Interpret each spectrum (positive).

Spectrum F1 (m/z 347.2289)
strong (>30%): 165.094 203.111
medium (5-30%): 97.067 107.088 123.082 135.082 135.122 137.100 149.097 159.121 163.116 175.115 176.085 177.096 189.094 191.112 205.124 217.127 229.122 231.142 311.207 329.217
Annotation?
No confident formula. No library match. Retention 5.7 min.

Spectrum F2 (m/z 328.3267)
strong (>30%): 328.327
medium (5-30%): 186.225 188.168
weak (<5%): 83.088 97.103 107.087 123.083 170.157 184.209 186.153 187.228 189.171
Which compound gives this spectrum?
Fragments with one fitting formula: 107.087 C8H11+, 97.103 C7H13+. No confident formula. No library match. Retention 5.5 min.

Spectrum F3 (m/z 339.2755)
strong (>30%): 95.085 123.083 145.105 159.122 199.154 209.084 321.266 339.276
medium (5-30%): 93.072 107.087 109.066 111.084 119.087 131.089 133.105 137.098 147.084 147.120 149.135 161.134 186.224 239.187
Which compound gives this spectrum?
Losses from the precursor: H2O to 321.266. Fragments with one fitting formula: 107.087 C8H11+. No confident formula. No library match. Retention 5.9 min.

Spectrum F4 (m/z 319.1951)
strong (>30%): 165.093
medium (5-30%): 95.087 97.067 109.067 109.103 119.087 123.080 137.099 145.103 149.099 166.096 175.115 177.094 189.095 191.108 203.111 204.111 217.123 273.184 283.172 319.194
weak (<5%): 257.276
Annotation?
Losses from the precursor: 2 H2O to 283.172. Fragments with one fitting formula: 109.103 C8H13+, 95.087 C7H11+. Candidate ion formulas, none certain: C16H31O4S+ 0.10. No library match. Retention 5.3 min.

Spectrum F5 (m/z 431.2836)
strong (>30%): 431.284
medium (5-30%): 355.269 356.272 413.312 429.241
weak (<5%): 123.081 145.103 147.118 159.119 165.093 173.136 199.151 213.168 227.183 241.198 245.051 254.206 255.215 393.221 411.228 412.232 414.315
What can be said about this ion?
No confident formula. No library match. Retention 5.3 min.

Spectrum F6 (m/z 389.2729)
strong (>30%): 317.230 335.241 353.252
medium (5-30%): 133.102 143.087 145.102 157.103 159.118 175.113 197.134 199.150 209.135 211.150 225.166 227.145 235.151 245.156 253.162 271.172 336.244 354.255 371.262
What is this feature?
Composition C24H37O4+; not identified further. Retention 5.0 min.

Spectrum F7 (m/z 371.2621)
strong (>30%): 197.134 [C15H17+] 335.241 353.252 371.262 [C24H35O3+ (precursor)]
medium (5-30%): 119.085 [C9H11+] 133.102 [C10H13+] 143.086 [C11H11+] 145.102 [C11H13+] 157.103 [C12H13+] 159.118 [C12H15+] 171.118 [C13H15+] 175.113 [C12H15O+] 183.118 [C14H15+] 185.133 [C14H17+] 199.149 [C15H19+] 211.151 225.167 227.145 [C16H19O+] 243.140 [C16H19O2+] 307.243 [C23H31+ loss of CH2O2 + H2O] 317.231 354.255
What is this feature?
Ion C24H35O3+, likely [M+H-2H2O]+ of C24H38O5; structure open. Likely class: Steroids and steroid derivatives. Retention 5.1 min.
Ranked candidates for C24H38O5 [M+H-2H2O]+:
CC(CCC(=O)O)C1CCC2C3C(=CC(O)C12C)C1(C)CCC(O)CC1CC3O: 0.12
CC(CCC(=O)O)C1CCC2C3C(=O)C(O)C4CC(O)CCC4(C)C3CCC12C: 0.10
CC(CCC(=O)O)C1CCC2C3C(O)C=C4CC(O)CCC4(C)C3C(O)CC12C: 0.03
something else: 0.75

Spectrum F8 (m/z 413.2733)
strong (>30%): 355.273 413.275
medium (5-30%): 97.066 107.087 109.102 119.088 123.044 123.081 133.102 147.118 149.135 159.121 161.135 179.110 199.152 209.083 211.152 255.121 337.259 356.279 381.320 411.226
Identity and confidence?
Fragments with one fitting formula: 109.102 C8H13+, 97.066 C6H9O+. No confident formula. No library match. Retention 5.6 min.

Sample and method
Sample origin: Homo sapiens
Acquired on: maXis
Study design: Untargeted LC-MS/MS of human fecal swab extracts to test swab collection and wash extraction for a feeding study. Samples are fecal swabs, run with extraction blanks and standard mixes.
Material: feces (swab extract)
Method: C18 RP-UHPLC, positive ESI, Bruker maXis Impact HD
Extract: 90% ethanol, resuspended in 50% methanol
Dataset: feeding study
Repository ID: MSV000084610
